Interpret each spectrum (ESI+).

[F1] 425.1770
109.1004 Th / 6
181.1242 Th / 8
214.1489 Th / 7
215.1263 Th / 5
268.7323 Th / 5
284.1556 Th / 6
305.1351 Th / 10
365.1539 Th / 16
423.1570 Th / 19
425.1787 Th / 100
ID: Ion formula probably C19H30NaO9+. A better scan would help confirm this. RT = 4.1 min

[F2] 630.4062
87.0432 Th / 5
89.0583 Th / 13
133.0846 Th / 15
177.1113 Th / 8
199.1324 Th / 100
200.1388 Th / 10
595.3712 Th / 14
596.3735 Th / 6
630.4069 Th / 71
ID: C29H60NO13+; most likely C29H56O13 as [M+NH4]+. No structure assigned. RT = 4.1 min.
Peak formulas, by exact mass: 630.4069 C29H60NO13+ precursor; 595.3712 C29H55O12+ loss of H2O + NH3; 199.1324 C11H19O3+; 87.0432 C4H7O2+

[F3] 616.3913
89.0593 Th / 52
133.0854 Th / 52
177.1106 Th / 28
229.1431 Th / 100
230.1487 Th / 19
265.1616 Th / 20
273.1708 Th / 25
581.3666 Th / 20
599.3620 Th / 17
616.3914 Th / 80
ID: C28H58NO13+; most likely C28H54O13 as [M+NH4]+. No structure assigned. A better scan would help confirm this. RT = 4.1 min.
Peak formulas, by exact mass: 616.3914 C28H58NO13+ precursor; 599.3620 C28H55O13+ loss of NH3; 273.1708 C14H25O5+; 229.1431 C12H21O4+; 89.0593 C4H9O2+
Candidates for C28H54O13 [M+NH4]+, with the chance of each: O=C(CCCCCCCCC(=O)OCCOCCOCCOCCOCCO)OCCOCCOCCOCCO (in silico): 0.08; O=C(O)CCCCCCCCC(=O)OCCOCCOCCOCCOCCOCCOCCOCCOCCO (in silico): 0.07; none of these: 0.85

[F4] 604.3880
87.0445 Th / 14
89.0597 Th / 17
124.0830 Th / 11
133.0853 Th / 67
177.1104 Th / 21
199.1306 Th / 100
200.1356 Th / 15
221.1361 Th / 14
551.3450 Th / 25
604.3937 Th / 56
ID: Low-mass fragments fit 89.0597 C4H9O2+, 87.0445 C4H7O2+. Commonly read as 89.0597 (polyethylene glycol unit), though other structures fit. RT = 4.1 min

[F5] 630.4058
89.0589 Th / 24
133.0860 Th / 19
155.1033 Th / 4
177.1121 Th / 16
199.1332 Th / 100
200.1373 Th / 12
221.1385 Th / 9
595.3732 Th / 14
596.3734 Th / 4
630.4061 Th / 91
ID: C29H60NO13+; most likely C29H56O13 as [M+NH4]+. No structure assigned. RT = 4.1 min.
Peak formulas, by exact mass: 630.4061 C29H60NO13+ precursor; 221.1385 C10H21O5+; 199.1332 C11H19O3+; 89.0589 C4H9O2+

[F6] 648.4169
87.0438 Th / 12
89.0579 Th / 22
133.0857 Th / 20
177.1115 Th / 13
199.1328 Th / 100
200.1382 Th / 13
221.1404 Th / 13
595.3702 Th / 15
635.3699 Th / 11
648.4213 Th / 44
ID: Ion formula probably C29H62NO14+. Another ion of the same compound would help confirm this. RT = 4.1 min.
Peak formulas, by exact mass: 648.4213 C29H62NO14+ precursor; 595.3702 C29H55O12+ loss of 2 H2O + NH3; 221.1404 C13H19NO2+•; 199.1328 C11H19O3+; 87.0438 C4H7O2+

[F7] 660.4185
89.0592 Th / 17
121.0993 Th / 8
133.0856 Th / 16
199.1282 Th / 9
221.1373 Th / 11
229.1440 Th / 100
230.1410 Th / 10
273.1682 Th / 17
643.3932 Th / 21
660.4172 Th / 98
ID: C30H62NO14+; most likely C30H58O14 as [M+NH4]+. No structure assigned. A better scan would help confirm this. RT = 4.2 min.
Peak formulas, by exact mass: 660.4172 C30H62NO14+ precursor; 273.1682 C14H25O5+; 229.1440 C12H21O4+; 221.1373 C10H21O5+; 89.0592 C4H9O2+
Candidates for C30H58O14 [M+NH4]+, with the chance of each: O=C(CCCCCCCCC(=O)OCCOCCOCCOCCOCCO)OCCOCCOCCOCCOCCO (in silico): 0.09; O=C(O)CCCCCCCCC(=O)OCCOCCOCCOCCOCCOCCOCCOCCOCCOCCO (in silico): 0.04; none of these: 0.87

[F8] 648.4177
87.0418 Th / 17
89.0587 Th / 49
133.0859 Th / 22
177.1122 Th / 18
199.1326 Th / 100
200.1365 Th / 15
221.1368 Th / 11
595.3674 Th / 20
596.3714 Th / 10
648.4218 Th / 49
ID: Ion formula probably C29H62NO14+. Another ion of the same compound would help confirm this. RT = 4.2 min.
Peak formulas, by exact mass: 648.4218 C29H62NO14+ precursor; 595.3674 C29H55O12+ loss of 2 H2O + NH3; 221.1368 C10H21O5+; 199.1326 C11H19O3+; 89.0587 C4H9O2+

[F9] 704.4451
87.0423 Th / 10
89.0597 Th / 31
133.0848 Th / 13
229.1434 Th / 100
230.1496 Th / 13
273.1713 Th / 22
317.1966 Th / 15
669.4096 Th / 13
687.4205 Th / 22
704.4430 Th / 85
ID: Ion formula probably C32H66NO15+. A better scan would help confirm this. RT = 4.2 min.
Peak formulas, by exact mass: 704.4430 C32H66NO15+ precursor; 317.1966 C16H29O6+; 273.1713 C17H23NO2+•; 229.1434 C12H21O4+; 89.0597 C4H9O2+

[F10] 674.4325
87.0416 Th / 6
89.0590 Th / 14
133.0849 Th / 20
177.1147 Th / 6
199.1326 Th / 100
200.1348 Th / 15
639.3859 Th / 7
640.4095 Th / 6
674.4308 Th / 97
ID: Ion formula probably C31H64NO14+. A better scan would help confirm this. RT = 4.2 min.
Peak formulas, by exact mass: 674.4308 C31H64NO14+ precursor; 199.1326 C11H19O3+; 89.0590 C4H9O2+

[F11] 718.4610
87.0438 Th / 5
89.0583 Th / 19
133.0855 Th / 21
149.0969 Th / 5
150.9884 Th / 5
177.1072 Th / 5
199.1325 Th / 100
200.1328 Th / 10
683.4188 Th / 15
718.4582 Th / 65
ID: Ion formula probably C33H68NO15+. A better scan would help confirm this. RT = 4.2 min.
Peak formulas, by exact mass: 718.4582 C33H68NO15+ precursor; 683.4188 C33H63O14+ loss of H2O + NH3; 199.1325 C11H19O3+; 87.0438 C4H7O2+

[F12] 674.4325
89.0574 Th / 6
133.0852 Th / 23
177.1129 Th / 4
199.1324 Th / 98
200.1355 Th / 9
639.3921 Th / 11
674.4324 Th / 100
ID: Ion formula probably C31H64NO14+. RT = 4.2 min.
Peak formulas, by exact mass: 674.4324 C31H64NO14+ precursor; 639.3921 C31H59O13+ loss of H2O + NH3; 199.1324 C11H19O3+

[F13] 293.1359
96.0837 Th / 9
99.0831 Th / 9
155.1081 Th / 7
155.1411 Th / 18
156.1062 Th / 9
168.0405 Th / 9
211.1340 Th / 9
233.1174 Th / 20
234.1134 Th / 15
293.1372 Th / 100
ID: Ion formula probably C14H22NaO5+. A better scan would help confirm this. RT = 4.2 min

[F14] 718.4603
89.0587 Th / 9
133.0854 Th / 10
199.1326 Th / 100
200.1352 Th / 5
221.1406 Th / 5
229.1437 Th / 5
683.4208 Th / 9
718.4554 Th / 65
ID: Ion formula probably C33H68NO15+. RT = 4.2 min.
Peak formulas, by exact mass: 718.4554 C33H68NO15+ precursor; 683.4208 C33H63O14+ loss of H2O + NH3; 229.1437 C12H21O4+; 199.1326 C11H19O3+; 89.0587 C4H9O2+

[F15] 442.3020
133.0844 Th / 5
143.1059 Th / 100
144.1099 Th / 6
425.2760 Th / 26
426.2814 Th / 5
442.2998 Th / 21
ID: Likely CCCCCC(=O)OCCOCCOCCOCCOCCOCCOCCO (C20H40O9, [M+NH4]+). Class: Fatty Acyls. RT = 4.2 min.
Peak formulas, by exact mass: 442.2998 C20H44NO9+ precursor; 425.2760 C20H41O9+ loss of NH3; 143.1059 C8H15O2+ from *CCOC(=O)CCCCC
Candidates for C20H40O9 [M+NH4]+, with the chance of each: CCCCCC(=O)OCCOCCOCCOCCOCCOCCOCCO: 0.75; none of these: 0.25

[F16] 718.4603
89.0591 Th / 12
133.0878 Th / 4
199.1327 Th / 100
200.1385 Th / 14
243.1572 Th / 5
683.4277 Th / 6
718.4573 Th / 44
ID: C33H68NO15+; most likely C33H64O15 as [M+NH4]+. No structure assigned. RT = 4.2 min.
Peak formulas, by exact mass: 718.4573 C33H68NO15+ precursor; 243.1572 C13H23O4+; 199.1327 C11H19O3+; 89.0591 C4H9O2+

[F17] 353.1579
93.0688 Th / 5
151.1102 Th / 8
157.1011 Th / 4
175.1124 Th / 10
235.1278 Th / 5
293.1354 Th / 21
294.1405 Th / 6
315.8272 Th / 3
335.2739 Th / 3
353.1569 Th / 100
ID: Ion formula probably C16H26NaO7+. RT = 4.2 min.
Peak formulas, by exact mass: 353.1569 C16H26NaO7+ precursor; 293.1354 C14H22NaO5+ loss of C2H4O2; 175.1124 C12H15O+; 157.1011 C12H13+; 93.0688 C7H9+

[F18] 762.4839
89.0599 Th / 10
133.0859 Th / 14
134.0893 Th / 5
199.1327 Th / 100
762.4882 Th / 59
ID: Low-mass fragments fit 89.0599 C4H9O2+. RT = 4.2 min

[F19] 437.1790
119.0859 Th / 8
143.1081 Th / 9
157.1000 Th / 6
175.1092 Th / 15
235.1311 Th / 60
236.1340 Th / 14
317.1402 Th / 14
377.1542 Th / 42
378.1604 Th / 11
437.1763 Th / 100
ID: Ion formula probably C20H30NaO9+. A better scan would help confirm this. RT = 4.3 min.
Peak formulas, by exact mass: 437.1763 C20H30NaO9+ precursor; 377.1542 C18H26NaO7+ loss of C2H4O2; 175.1092 C10H16NaO+; 157.1000 C12H13+; 119.0859 C9H11+

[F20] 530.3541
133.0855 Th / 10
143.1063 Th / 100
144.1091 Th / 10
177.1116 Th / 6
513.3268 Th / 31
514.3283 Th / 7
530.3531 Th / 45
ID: Likely CCCCCC(=O)OCCOCCOCCOCCOCCOCCOCCOCCOCCO (C24H48O11, [M+NH4]+). Class: Fatty Acyls. RT = 4.3 min.
Peak formulas, by exact mass: 530.3531 C24H52NO11+ precursor; 513.3268 C24H49O11+ loss of NH3; 143.1063 C8H15O2+ from *CCOC(=O)CCCCC
Candidates for C24H48O11 [M+NH4]+, with the chance of each: CCCCCC(=O)OCCOCCOCCOCCOCCOCCOCCOCCOCCO: 0.72; none of these: 0.28

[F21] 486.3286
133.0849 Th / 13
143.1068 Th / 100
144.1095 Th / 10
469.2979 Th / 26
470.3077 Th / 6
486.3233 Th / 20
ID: Ion formula probably C22H48NO10+. Another ion of the same compound would help confirm this. RT = 4.3 min.
Peak formulas, by exact mass: 486.3233 C22H48NO10+ precursor; 469.2979 C22H45O10+ loss of NH3; 143.1068 C8H15O2+

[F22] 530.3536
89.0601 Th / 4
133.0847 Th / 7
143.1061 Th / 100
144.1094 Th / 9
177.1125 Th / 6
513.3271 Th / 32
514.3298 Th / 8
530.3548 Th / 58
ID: Likely CCCCCC(=O)OCCOCCOCCOCCOCCOCCOCCOCCOCCO (C24H48O11, [M+NH4]+). Class: Fatty Acyls. RT = 4.3 min.
Peak formulas, by exact mass: 530.3548 C24H52NO11+ precursor; 513.3271 C24H49O11+ loss of NH3; 143.1061 C8H15O2+ from *CCOC(=O)CCCCC; 89.0601 C4H9O2+ from *CCOCCO
Candidates for C24H48O11 [M+NH4]+, with the chance of each: CCCCCC(=O)OCCOCCOCCOCCOCCOCCOCCOCCOCCO: 0.72; none of these: 0.28

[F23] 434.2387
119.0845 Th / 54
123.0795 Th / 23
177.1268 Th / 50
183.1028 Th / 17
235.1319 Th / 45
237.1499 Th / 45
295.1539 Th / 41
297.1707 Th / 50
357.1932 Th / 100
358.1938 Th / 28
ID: Ion formula probably C20H36NO9+. A better scan would help confirm this. RT = 4.3 min.
Peak formulas, by exact mass: 297.1707 C16H25O5+; 237.1499 C17H19N+•; 235.1319 C14H19O3+; 183.1028 C13H13N+•; 177.1268 C12H17O+; 123.0795 C8H11O+; 119.0845 C9H11+

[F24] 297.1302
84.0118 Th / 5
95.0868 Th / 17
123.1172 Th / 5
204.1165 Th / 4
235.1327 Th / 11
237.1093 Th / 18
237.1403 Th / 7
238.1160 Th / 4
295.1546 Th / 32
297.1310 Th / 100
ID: Ion formula C13H22NaO6+; adduct and structure open. A better scan would help confirm this. RT = 4.3 min

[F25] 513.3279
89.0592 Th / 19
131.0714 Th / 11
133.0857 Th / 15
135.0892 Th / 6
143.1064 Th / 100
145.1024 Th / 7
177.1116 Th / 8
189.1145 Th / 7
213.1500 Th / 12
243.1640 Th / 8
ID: Ion formula probably C24H49O11+. RT = 4.3 min.
Peak formulas, by exact mass: 143.1064 C8H15O2+; 89.0592 C4H9O2+

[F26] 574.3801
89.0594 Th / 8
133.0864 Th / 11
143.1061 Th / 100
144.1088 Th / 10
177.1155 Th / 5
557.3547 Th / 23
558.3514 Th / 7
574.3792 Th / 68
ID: Likely CCCCCC(=O)OCCOCCOCCOCCOCCOCCOCCOCCOCCOCCO (C26H52O12, [M+NH4]+). Class: Fatty Acyls. RT = 4.3 min.
Peak formulas, by exact mass: 574.3792 C26H56NO12+ precursor; 557.3547 C26H53O12+ loss of NH3; 143.1061 C8H15O2+ from *CCOC(=O)CCCCC; 89.0594 C4H9O2+ from *CCOCCO
Candidates for C26H52O12 [M+NH4]+, with the chance of each: CCCCCC(=O)OCCOCCOCCOCCOCCOCCOCCOCCOCCOCCO: 0.71; CCC(C)(C)C(=O)OCCOCCOCCOCCOCCOCCOCCOCCOCCOCCO: 0.04; none of these: 0.25

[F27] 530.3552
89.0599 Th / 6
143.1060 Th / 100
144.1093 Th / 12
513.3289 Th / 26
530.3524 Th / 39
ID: [M+NH4]+ of C24H48O11; best candidate, uncertain: CCCCCC(=O)OCCOCCOCCOCCOCCOCCOCCOCCOCCO. Class: Fatty Acyls. RT = 4.3 min.
Peak formulas, by exact mass: 530.3524 C24H52NO11+ precursor; 513.3289 C24H49O11+ loss of NH3; 143.1060 C8H15O2+; 89.0599 C4H9O2+
Candidates for C24H48O11 [M+NH4]+, with the chance of each: CCCCCC(=O)OCCOCCOCCOCCOCCOCCOCCOCCOCCO: 0.70; none of these: 0.30

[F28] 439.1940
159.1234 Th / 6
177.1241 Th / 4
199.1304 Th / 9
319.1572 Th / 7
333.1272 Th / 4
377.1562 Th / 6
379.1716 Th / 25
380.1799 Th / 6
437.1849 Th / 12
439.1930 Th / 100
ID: Ion formula probably C20H32NaO9+. RT = 4.3 min

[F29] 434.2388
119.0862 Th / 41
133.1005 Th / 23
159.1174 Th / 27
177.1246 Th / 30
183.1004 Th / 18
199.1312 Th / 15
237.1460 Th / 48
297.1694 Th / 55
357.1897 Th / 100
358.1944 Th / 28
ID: Ion formula probably C20H36NO9+. A better scan would help confirm this. RT = 4.3 min.
Peak formulas, by exact mass: 357.1897 C18H29O7+ loss of C2H7NO2; 297.1694 C16H25O5+; 183.1004 C10H15O3+; 159.1174 C12H15+; 119.0862 C9H11+

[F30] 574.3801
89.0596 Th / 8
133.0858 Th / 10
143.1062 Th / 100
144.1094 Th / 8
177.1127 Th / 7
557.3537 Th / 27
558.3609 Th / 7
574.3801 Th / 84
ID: Likely CCCCCC(=O)OCCOCCOCCOCCOCCOCCOCCOCCOCCOCCO (C26H52O12, [M+NH4]+). Class: Fatty Acyls. RT = 4.3 min.
Peak formulas, by exact mass: 574.3801 C26H56NO12+ precursor; 557.3537 C26H53O12+ loss of NH3; 143.1062 C8H15O2+ from *CCOC(=O)CCCCC; 89.0596 C4H9O2+ from *CCOCCO
Candidates for C26H52O12 [M+NH4]+, with the chance of each: CCCCCC(=O)OCCOCCOCCOCCOCCOCCOCCOCCOCCOCCO: 0.71; CCC(C)(C)C(=O)OCCOCCOCCOCCOCCOCCOCCOCCOCCOCCO: 0.04; none of these: 0.25

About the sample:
Organism or sample type: Homo sapiens
Mass spectrometer: maXis impact HD
Material: stool (fecal swab)
Extract: 90% ethanol-water
Method: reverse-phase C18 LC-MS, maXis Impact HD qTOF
Project: American Gut Phase 1 - Metabolomics
